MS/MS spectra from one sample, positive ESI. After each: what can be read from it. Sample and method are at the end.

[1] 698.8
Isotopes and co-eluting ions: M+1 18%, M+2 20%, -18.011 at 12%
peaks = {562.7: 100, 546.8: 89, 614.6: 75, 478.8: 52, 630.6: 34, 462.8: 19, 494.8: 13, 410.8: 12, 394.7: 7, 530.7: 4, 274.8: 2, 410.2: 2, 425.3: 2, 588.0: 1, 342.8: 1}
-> Reads as inorganic or metal-containing ion. Eluted at 10.7 min. Energy setting: 35.

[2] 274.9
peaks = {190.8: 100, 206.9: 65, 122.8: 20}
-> Reads as inorganic or metal-containing ion. The spectrum may be mixed. Eluted at 11.0 min. Energy setting: 35.

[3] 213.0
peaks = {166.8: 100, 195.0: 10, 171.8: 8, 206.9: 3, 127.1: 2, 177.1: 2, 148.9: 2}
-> Reads as inorganic or metal-containing ion. Eluted at 10.3 min. Energy setting: 35.

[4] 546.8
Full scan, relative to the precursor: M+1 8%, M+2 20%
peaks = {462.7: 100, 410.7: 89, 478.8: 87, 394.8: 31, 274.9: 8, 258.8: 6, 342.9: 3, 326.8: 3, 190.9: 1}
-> Reads as inorganic or metal-containing ion. Eluted at 10.7 min. Energy setting: 35.

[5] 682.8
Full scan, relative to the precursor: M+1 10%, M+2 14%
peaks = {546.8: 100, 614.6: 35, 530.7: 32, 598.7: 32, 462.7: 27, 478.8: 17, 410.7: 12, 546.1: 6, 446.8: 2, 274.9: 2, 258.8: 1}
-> Reads as inorganic or metal-containing ion. Eluted at 10.6 min. Energy setting: 35.

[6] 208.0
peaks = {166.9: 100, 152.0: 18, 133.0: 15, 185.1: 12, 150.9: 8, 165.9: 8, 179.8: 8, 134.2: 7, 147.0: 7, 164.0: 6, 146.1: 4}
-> Reads as inorganic or metal-containing ion. Eluted at 10.3 min. Energy setting: 35.

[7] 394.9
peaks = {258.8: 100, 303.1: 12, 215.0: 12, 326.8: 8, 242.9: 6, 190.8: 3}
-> Reads as inorganic or metal-containing ion. The spectrum may be mixed. Eluted at 10.8 min. Energy setting: 35.

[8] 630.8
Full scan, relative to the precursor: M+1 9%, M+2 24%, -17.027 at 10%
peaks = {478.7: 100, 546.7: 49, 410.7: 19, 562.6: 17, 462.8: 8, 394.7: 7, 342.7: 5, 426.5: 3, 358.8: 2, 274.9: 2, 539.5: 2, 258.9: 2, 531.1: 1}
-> Reads as inorganic or metal-containing ion. Eluted at 10.8 min. Energy setting: 35.

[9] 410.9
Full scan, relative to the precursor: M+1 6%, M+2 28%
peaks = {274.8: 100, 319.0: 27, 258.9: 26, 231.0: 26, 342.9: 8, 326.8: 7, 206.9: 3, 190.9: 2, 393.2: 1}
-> Reads as inorganic or metal-containing ion. Eluted at 10.9 min. Energy setting: 35.

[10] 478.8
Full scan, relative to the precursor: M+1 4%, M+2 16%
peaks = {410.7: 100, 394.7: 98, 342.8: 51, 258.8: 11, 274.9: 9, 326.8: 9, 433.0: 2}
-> Reads as inorganic or metal-containing ion. Eluted at 10.8 min. Energy setting: 35.

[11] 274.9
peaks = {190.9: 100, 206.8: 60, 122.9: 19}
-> Reads as inorganic or metal-containing ion. This scan alone may not settle the call. Eluted at 11.0 min. Energy setting: 35.

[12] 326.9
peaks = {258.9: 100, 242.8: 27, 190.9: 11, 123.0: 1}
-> Reads as inorganic or metal-containing ion. Eluted at 10.8 min. Energy setting: 35.

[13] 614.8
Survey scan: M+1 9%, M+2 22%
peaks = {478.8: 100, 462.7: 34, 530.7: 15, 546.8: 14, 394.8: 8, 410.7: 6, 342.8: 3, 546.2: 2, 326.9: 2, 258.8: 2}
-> Reads as inorganic or metal-containing ion. Eluted at 10.7 min. Energy setting: 35.

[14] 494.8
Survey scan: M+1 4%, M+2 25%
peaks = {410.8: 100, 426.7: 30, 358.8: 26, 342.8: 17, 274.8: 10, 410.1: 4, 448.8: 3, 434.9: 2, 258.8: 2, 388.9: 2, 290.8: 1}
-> Reads as inorganic or metal-containing ion. Eluted at 10.9 min. Energy setting: 35.

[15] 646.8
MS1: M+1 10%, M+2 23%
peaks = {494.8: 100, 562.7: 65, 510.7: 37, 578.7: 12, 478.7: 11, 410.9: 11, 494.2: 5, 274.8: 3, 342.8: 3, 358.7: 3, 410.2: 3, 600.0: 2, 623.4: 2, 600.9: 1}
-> Reads as inorganic or metal-containing ion. Eluted at 10.8 min. Energy setting: 35.

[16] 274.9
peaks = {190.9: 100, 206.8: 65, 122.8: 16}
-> Reads as inorganic or metal-containing ion. This scan alone may not settle the call. Eluted at 10.9 min. Energy setting: 35.

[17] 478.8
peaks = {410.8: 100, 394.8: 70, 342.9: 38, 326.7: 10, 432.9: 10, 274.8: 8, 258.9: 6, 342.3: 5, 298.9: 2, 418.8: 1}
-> Reads as inorganic or metal-containing ion. Eluted at 11.0 min. Energy setting: 35.

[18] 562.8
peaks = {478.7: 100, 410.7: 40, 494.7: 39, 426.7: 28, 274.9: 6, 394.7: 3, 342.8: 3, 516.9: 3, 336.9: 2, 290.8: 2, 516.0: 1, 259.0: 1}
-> Reads as inorganic or metal-containing ion. The spectrum may be mixed. Eluted at 10.8 min. Energy setting: 35.

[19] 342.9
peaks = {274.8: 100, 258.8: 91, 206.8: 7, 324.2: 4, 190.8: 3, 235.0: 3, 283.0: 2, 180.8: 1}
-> Reads as inorganic or metal-containing ion. Eluted at 10.9 min. Energy setting: 35.

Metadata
Listed for the study as a whole: food metagenome, blank sample
Instrument: LTQ-FT (Thermo Fisher Scientific)
This injection: food: Yogurt; organism: food metagenome
Data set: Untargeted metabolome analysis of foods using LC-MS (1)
